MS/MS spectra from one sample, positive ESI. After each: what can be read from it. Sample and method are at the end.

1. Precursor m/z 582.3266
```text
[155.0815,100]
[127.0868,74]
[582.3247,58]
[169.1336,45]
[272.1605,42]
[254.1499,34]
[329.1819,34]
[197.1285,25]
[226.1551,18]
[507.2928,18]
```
Likely formula C26H43N7O8 ([M+H]+, ion C26H44N7O8+). This scan alone may not settle the call. Retention 2.3 min.
Peaks:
  582.3247 precursor
  507.2928 C24H39N6O6+ loss of C2H5NO2
  329.1819 C14H25N4O5+
  272.1605 C12H22N3O4+
  254.1499 C12H20N3O3+
  226.1551 C11H20N3O2+
  197.1285 C10H17N2O2+
  169.1336 C9H17N2O+
  155.0815 C7H11N2O2+
  127.0868 C6H11N2O+
Candidates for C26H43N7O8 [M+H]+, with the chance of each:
  CC(C)C(NC(=O)C1CCCN1C(=O)CN)C(=O)NCC(=O)N1CCCC1C(=O)NC(C(=O)NCC(=O)O)C(C)C (in silico), p=0.15
  none of these, p=0.85

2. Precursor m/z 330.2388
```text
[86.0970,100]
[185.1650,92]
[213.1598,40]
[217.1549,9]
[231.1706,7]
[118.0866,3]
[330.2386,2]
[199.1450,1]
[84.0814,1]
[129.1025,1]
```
Tentatively Ile-Val-Val, CCC(C)C(N)C(=O)NC(C(=O)NC(C(=O)O)C(C)C)C(C)C or a related isomer (C16H31N3O4, [M+H]+). Likely class: Polypeptides. Retention 2.3 min.
Peaks:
  330.2386 precursor
  231.1706 C11H23N2O3+ loss of C5H9NO
  217.1549 C10H21N2O3+ loss of C6H11NO
  213.1598 C11H21N2O2+ loss of C5H11NO2
  185.1650 C10H21N2O+ loss of C6H11NO3
  86.0970 C5H12N+
Candidates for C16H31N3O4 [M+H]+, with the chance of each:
  Ile-Val-Val, CCC(C)C(N)C(=O)NC(C(=O)NC(C(=O)O)C(C)C)C(C)C, p=0.13
  Leu-Val-Val, CC(C)CC(N)C(=O)NC(C(=O)NC(C(=O)O)C(C)C)C(C)C, p=0.13
  Val-Leu-Val, CC(C)CC(NC(=O)C(N)C(C)C)C(=O)NC(C(=O)O)C(C)C, p=0.03
  none of these, p=0.71

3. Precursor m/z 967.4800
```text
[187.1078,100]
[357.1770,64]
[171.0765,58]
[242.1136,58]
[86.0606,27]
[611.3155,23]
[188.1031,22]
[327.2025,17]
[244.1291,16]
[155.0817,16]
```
Likely formula C41H66N12O15 ([M+H]+, ion C41H67N12O15+). Retention 2.4 min.
Peaks:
  244.1291 C10H18N3O4+
  242.1136 C10H16N3O4+
  188.1031 C7H14N3O3+
  187.1078 C8H15N2O3+
  171.0765 C7H11N2O3+
  155.0817 C7H11N2O2+
  86.0606 C4H8NO+

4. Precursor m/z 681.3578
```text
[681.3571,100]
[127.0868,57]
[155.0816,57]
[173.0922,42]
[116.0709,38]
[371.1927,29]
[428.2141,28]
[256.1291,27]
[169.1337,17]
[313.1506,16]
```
Fragments with one fitting formula: 173.0922 C7H13N2O3+, 169.1337 C9H17N2O+, 155.0816 C7H11N2O2+, 127.0868 C6H11N2O+, 116.0709 C5H10NO2+. Retention 2.4 min.

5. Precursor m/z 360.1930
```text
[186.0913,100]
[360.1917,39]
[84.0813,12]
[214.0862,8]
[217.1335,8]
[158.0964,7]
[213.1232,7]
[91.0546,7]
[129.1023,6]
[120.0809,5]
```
Best ion formula, uncertain: C19H26N3O4+. Retention 2.4 min.
Peaks:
  360.1917 precursor
  217.1335 C13H17N2O+ loss of C6H9NO3
  214.0862 C13H12NO2+ loss of C6H14N2O2
  213.1232 C10H17N2O3+ loss of C9H9NO
  186.0913 C12H12NO+ loss of C7H14N2O3
  158.0964 C11H12N+
  129.1023 C6H13N2O+
  120.0809 C8H10N+
  91.0546 C7H7+
  84.0813 C5H10N+

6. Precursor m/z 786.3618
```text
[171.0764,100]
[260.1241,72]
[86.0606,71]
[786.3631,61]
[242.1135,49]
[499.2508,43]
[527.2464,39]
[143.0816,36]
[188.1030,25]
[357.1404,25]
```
Fragments with one fitting formula: 171.0764 C7H11N2O3+, 143.0816 C6H11N2O2+, 86.0606 C4H8NO+. Retention 2.4 min.

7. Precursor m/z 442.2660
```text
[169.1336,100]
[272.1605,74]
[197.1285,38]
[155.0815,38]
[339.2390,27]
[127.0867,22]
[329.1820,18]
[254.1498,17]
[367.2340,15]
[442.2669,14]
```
Tentatively CCC(C)C(N)C(=O)N1CCCC1C(=O)NCC(=O)NC(C(=O)NCC(=O)O)C(C)C or a related isomer (C20H35N5O6, [M+H]+). Likely class: Polypeptides. Retention 2.4 min.
Peaks:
  442.2669 precursor
  367.2340 C18H31N4O4+ loss of C2H5NO2
  339.2390 C17H31N4O3+ loss of C3H5NO3
  329.1820 C14H25N4O5+ loss of C6H11NO
  272.1605 C12H22N3O4+ loss of C8H14N2O2
  254.1498 C12H20N3O3+ loss of C8H16N2O3
  197.1285 C10H17N2O2+
  169.1336 C9H17N2O+
  155.0815 C7H11N2O2+
  127.0867 C6H11N2O+

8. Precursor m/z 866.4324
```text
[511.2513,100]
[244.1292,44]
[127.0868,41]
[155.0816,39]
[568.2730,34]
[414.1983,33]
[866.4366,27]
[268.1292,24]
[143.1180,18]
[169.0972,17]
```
Fragments with one fitting formula: 169.0972 C8H13N2O2+, 155.0816 C7H11N2O2+, 143.1180 C7H15N2O+, 127.0868 C6H11N2O+. Retention 2.4 min.

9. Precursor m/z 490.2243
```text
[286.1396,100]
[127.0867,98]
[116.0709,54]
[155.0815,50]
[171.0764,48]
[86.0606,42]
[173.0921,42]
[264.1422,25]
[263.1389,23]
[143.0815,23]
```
Fragments with one fitting formula: 173.0921 C7H13N2O3+, 171.0764 C7H11N2O3+, 155.0815 C7H11N2O2+, 143.0815 C6H11N2O2+, 127.0867 C6H11N2O+, 116.0709 C5H10NO2+, 86.0606 C4H8NO+. Retention 2.4 min.

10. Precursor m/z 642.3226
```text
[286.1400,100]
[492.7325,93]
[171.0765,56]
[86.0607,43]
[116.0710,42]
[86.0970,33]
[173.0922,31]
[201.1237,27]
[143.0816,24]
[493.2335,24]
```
Fragments with one fitting formula: 173.0922 C7H13N2O3+, 171.0765 C7H11N2O3+, 143.0816 C6H11N2O2+, 116.0710 C5H10NO2+, 86.0970 C5H12N+, 86.0607 C4H8NO+. Retention 2.4 min.

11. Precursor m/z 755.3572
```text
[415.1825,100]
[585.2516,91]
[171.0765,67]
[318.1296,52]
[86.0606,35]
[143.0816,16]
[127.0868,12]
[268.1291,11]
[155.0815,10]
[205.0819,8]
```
Fragments with one fitting formula: 171.0765 C7H11N2O3+, 155.0815 C7H11N2O2+, 143.0816 C6H11N2O2+, 127.0868 C6H11N2O+, 86.0606 C4H8NO+. Ranked ion formulas (unconfirmed): C31H55N4O17+ (100% of fragment height). Retention 2.4 min.

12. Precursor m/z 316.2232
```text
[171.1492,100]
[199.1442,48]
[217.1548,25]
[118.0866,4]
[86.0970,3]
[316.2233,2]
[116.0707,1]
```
Tentatively CC(C)C(N)C(=O)NC(C(=O)NC(C(=O)O)C(C)C)C(C)C or a related isomer (C15H29N3O4, [M+H]+). Retention 2.4 min.
Peaks:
  316.2233 precursor
  217.1548 C10H21N2O3+ loss of C5H9NO
  199.1442 C10H19N2O2+ loss of C5H11NO2
  171.1492 C9H19N2O+ loss of C6H11NO3
Candidates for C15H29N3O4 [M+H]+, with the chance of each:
  CC(C)C(N)C(=O)NC(C(=O)NC(C(=O)O)C(C)C)C(C)C, p=0.44
  none of these, p=0.56

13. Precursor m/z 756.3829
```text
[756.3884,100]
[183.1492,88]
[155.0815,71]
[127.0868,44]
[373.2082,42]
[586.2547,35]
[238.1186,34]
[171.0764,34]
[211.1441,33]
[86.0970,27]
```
Fragments with one fitting formula: 171.0764 C7H11N2O3+, 155.0815 C7H11N2O2+, 127.0868 C6H11N2O+, 86.0970 C5H12N+. Retention 2.4 min.

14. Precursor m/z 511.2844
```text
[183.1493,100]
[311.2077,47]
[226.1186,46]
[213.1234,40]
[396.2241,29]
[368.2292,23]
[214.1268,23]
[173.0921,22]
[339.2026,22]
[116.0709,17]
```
Fragments with one fitting formula: 173.0921 C7H13N2O3+, 116.0709 C5H10NO2+. Retention 2.4 min.

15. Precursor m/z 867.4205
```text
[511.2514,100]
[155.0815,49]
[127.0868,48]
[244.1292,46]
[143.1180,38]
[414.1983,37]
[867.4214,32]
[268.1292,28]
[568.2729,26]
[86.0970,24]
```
Fragments with one fitting formula: 155.0815 C7H11N2O2+, 143.1180 C7H15N2O+, 127.0868 C6H11N2O+, 86.0970 C5H12N+. Retention 2.4 min.

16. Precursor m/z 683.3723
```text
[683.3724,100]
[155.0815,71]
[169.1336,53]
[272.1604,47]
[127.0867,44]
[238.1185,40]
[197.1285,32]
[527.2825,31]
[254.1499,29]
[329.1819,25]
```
Likely formula C30H50N8O10 ([M+H]+, ion C30H51N8O10+). Retention 2.5 min.
Peaks:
  683.3724 precursor
  527.2825 C23H39N6O8+ loss of C7H12N2O2
  272.1604 C12H22N3O4+
  254.1499 C12H20N3O3+
  238.1185 C11H16N3O3+
  197.1285 C10H17N2O2+
  169.1336 C9H17N2O+
  155.0815 C7H11N2O2+
  127.0867 C6H11N2O+
Candidates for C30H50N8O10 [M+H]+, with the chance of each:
  CC(C)C(N)C(=O)NCC(=O)N1CCCC1C(=O)NC(C(=O)NCC(=O)N1CCCC1C(=O)NC(C(=O)NCC(=O)O)C(C)C)C(C)O (in silico), p=0.18
  none of these, p=0.82

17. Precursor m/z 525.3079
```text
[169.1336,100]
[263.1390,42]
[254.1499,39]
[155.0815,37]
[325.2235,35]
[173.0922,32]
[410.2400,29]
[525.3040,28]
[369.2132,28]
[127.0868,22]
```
Fragments with one fitting formula: 173.0922 C7H13N2O3+, 169.1336 C9H17N2O+, 155.0815 C7H11N2O2+, 127.0868 C6H11N2O+. Ranked ion formulas (unconfirmed): C29H41N4O5+ (94% of fragment height). Retention 2.5 min.

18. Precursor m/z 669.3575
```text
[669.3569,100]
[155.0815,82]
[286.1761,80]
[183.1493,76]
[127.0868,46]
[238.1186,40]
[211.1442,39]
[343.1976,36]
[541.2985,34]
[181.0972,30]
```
Likely formula C29H48N8O10 ([M+H]+, ion C29H49N8O10+). Likely class: Polypeptides. Retention 2.5 min.
Peaks:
  669.3569 precursor
  541.2985 C24H41N6O8+ loss of C5H8N2O2
  286.1761 C13H24N3O4+
  238.1186 C11H16N3O3+
  211.1442 C11H19N2O2+
  183.1493 C10H19N2O+
  181.0972 C9H13N2O2+
  155.0815 C7H11N2O2+
  127.0868 C6H11N2O+
Candidates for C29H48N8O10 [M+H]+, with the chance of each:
  CC(C)CC(NC(=O)C1CCCN1C(=O)CNC(=O)C(NC(=O)C1CCCN1C(=O)CNC(=O)C(C)N)C(C)O)C(=O)NCC(=O)O (in silico), p=0.11
  none of these, p=0.89

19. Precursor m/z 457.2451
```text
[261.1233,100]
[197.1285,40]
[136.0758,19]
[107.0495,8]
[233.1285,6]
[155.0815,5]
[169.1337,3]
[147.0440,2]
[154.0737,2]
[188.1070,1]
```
Tentatively Mabetailiamide, CC(C)C1NC(=O)C2CCCN2C(=O)C(Cc2ccc(O)cc2)NC(=O)C2CCCN2C1=O or a related isomer (C24H32N4O5, [M+H]+). Likely class: Carboxylic acids and derivatives. Retention 2.5 min.
Peaks:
  261.1233 C14H17N2O3+ loss of C10H16N2O2
  233.1285 C13H17N2O2+
  197.1285 C10H17N2O2+
  155.0815 C7H11N2O2+
  136.0758 C8H10NO+
  107.0495 C7H7O+
Candidates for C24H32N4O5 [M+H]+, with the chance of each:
  Mabetailiamide, CC(C)C1NC(=O)C2CCCN2C(=O)C(Cc2ccc(O)cc2)NC(=O)C2CCCN2C1=O, p=0.59
  none of these, p=0.41

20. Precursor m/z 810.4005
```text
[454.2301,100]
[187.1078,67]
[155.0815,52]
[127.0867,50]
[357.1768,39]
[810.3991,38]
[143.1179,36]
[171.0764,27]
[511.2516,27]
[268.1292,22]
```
Best ion formula, uncertain: C35H56N9O13+. Retention 2.5 min.
Peaks:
  810.3991 precursor
  268.1292 C12H18N3O4+
  187.1078 C8H15N2O3+
  171.0764 C7H11N2O3+
  155.0815 C7H11N2O2+
  143.1179 C7H15N2O+
  127.0867 C6H11N2O+

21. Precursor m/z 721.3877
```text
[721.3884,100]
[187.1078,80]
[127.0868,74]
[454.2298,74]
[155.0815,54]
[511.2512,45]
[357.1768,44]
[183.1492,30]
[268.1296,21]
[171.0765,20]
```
Likely formula C33H52N8O10 ([M+H]+, ion C33H53N8O10+). Likely class: Polypeptides. Retention 2.5 min.
Peaks:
  721.3884 precursor
  511.2512 C22H35N6O8+
  454.2298 C20H32N5O7+
  268.1296 C12H18N3O4+
  187.1078 C8H15N2O3+
  183.1492 C10H19N2O+
  171.0765 C7H11N2O3+
  155.0815 C7H11N2O2+
  127.0868 C6H11N2O+
Candidates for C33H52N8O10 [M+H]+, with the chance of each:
  CC(C)CC(NC(=O)C1CCCN1)C(=O)NCC(=O)N1CCCC1C(=O)N1CC(O)CC1C(=O)NCC(=O)N1CCCC1C(=O)NC(C)C(=O)O (in silico), p=0.12
  CCC(C)C(NC(=O)C1CCCN1)C(=O)NCC(=O)N1CCCC1C(=O)N1CC(O)CC1C(=O)NCC(=O)N1CCCC1C(=O)NC(C)C(=O)O (in silico), p=0.03
  none of these, p=0.85

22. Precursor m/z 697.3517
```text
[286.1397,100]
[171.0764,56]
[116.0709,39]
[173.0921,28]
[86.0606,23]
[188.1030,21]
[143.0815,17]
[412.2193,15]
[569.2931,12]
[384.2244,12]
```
Tentatively CC(C)CC(NC(=O)CNC(=O)C1CC(O)CN1C(=O)C(C)NC(=O)CN)C(=O)N1CC(O)CC1C(=O)NCC(=O)N1CCCC1C(=O)O or a related isomer (C30H48N8O11, [M+H]+). Retention 2.5 min.
Peaks:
  569.2931 C25H41N6O9+ loss of C5H8N2O2
  286.1397 C12H20N3O5+
  188.1030 C7H14N3O3+
  173.0921 C7H13N2O3+
  171.0764 C7H11N2O3+
  143.0815 C6H11N2O2+
  116.0709 C5H10NO2+
  86.0606 C4H8NO+
Candidates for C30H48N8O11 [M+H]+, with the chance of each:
  CC(C)CC(NC(=O)CNC(=O)C1CC(O)CN1C(=O)C(C)NC(=O)CN)C(=O)N1CC(O)CC1C(=O)NCC(=O)N1CCCC1C(=O)O, p=0.11
  none of these, p=0.89

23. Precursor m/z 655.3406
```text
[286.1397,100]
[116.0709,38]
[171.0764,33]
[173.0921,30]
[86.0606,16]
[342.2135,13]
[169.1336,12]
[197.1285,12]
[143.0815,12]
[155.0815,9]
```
Likely formula C28H46N8O10 ([M+H]+, ion C28H47N8O10+). Retention 2.5 min.
Peaks:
  286.1397 C12H20N3O5+
  197.1285 C10H17N2O2+
  173.0921 C7H13N2O3+
  171.0764 C7H11N2O3+
  169.1336 C9H17N2O+
  155.0815 C7H11N2O2+
  143.0815 C6H11N2O2+
  116.0709 C5H10NO2+
  86.0606 C4H8NO+

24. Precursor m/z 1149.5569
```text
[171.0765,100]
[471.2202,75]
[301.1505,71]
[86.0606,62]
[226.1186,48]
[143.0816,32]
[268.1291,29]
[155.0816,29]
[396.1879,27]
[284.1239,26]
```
Fragments with one fitting formula: 171.0765 C7H11N2O3+, 155.0816 C7H11N2O2+, 143.0816 C6H11N2O2+, 86.0606 C4H8NO+. Retention 2.5 min.

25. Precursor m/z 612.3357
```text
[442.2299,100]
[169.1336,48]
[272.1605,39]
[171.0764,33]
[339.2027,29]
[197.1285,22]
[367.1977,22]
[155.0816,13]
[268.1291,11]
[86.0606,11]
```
Best ion formula, uncertain: C27H46N7O9+. Retention 2.6 min.
Peaks:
  442.2299 C19H32N5O7+ loss of C8H14N2O2
  272.1605 C12H22N3O4+
  268.1291 C12H18N3O4+
  197.1285 C10H17N2O2+
  171.0764 C7H11N2O3+
  169.1336 C9H17N2O+
  155.0816 C7H11N2O2+
  86.0606 C4H8NO+

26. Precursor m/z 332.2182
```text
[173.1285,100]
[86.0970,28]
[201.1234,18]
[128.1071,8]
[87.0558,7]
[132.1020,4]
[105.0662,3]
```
Tentatively Ser-Ile-Leu, CCC(C)C(NC(=O)C(N)CO)C(=O)NC(CC(C)C)C(=O)O or a related isomer (C15H29N3O5, [M+H]+). Likely class: Carboxylic acids and derivatives. Retention 2.6 min.
Peaks:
  201.1234 C9H17N2O3+ loss of C6H13NO2
  173.1285 C8H17N2O2+ loss of C7H13NO3
  132.1020 C6H14NO2+
  128.1071 C7H14NO+
  87.0558 C3H7N2O+
  86.0970 C5H12N+
Candidates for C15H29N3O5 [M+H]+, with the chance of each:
  Ser-Ile-Ile, CCC(C)C(NC(=O)C(NC(=O)C(N)CO)C(C)CC)C(=O)O, p=0.16
  Ser-Ile-Leu, CCC(C)C(NC(=O)C(N)CO)C(=O)NC(CC(C)C)C(=O)O, p=0.10
  Ser-Leu-Leu, CC(C)CC(NC(=O)C(CC(C)C)NC(=O)C(N)CO)C(=O)O, p=0.04
  Ser-Leu-Ile, CCC(C)C(NC(=O)C(CC(C)C)NC(=O)C(N)CO)C(=O)O, p=0.04
  none of these, p=0.66

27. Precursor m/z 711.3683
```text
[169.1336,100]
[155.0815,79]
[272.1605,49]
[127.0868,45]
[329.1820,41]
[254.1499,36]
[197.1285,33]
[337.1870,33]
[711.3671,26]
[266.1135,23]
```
Likely formula C31H50N8O11 ([M+H]+, ion C31H51N8O11+). Retention 2.6 min.
Peaks:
  711.3671 precursor
  272.1605 C12H22N3O4+
  266.1135 C12H16N3O4+
  254.1499 C12H20N3O3+
  197.1285 C10H17N2O2+
  169.1336 C9H17N2O+
  155.0815 C7H11N2O2+
  127.0868 C6H11N2O+

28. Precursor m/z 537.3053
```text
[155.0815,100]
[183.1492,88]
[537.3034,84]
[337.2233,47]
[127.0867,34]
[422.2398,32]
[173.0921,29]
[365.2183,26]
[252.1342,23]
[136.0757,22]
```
Tentatively CCC(C)C(NC(=O)C1CCCN1C(=O)CNC(=O)C1CCCN1)C(=O)NCC(=O)N1CCCC1C(=O)O or a related isomer (C25H40N6O7, [M+H]+). Likely class: Polypeptides. Retention 2.6 min.
Peaks:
  537.3034 precursor
  422.2398 C20H32N5O5+ loss of C5H9NO2
  365.2183 C18H29N4O4+ loss of C7H12N2O3
  252.1342 C12H18N3O3+
  183.1492 C10H19N2O+
  173.0921 C7H13N2O3+
  155.0815 C7H11N2O2+
  136.0757 C8H10NO+
  127.0867 C6H11N2O+
Candidates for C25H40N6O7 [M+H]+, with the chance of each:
  CCC(C)C(NC(=O)C1CCCN1C(=O)CNC(=O)C1CCCN1)C(=O)NCC(=O)N1CCCC1C(=O)O, p=0.29
  CC(C)CC(NC(=O)C1CCCN1C(=O)CNC(=O)C1CCCN1)C(=O)NCC(=O)N1CCCC1C(=O)O (in silico), p=0.07
  none of these, p=0.64

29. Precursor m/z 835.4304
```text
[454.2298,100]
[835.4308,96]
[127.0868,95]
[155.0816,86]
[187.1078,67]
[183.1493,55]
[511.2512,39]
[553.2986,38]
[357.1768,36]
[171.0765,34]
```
Best ion formula, uncertain: C37H59N10O12+. Retention 2.6 min.
Peaks:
  835.4308 precursor
  187.1078 C8H15N2O3+
  183.1493 C10H19N2O+
  171.0765 C7H11N2O3+
  155.0816 C7H11N2O2+
  127.0868 C6H11N2O+

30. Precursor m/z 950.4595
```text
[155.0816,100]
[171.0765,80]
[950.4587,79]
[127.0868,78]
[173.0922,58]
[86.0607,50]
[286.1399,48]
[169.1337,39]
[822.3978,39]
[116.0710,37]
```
Best ion formula, uncertain: C41H64N11O15+. Another ion of the same compound would help confirm this. Retention 2.6 min.
Peaks:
  950.4587 precursor
  286.1399 C12H20N3O5+
  173.0922 C7H13N2O3+
  171.0765 C7H11N2O3+
  169.1337 C9H17N2O+
  155.0816 C7H11N2O2+
  127.0868 C6H11N2O+
  116.0710 C5H10NO2+
  86.0607 C4H8NO+

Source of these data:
Organism: Alteromonas
Mass spectrometer: Q Exactive
Preparation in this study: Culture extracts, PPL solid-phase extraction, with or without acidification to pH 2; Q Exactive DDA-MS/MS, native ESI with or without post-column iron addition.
Run details: extract: PPL SPE, not acidified; method: native ESI with post-column iron addition; genotype: wild type; medium: iron-free medium
Project: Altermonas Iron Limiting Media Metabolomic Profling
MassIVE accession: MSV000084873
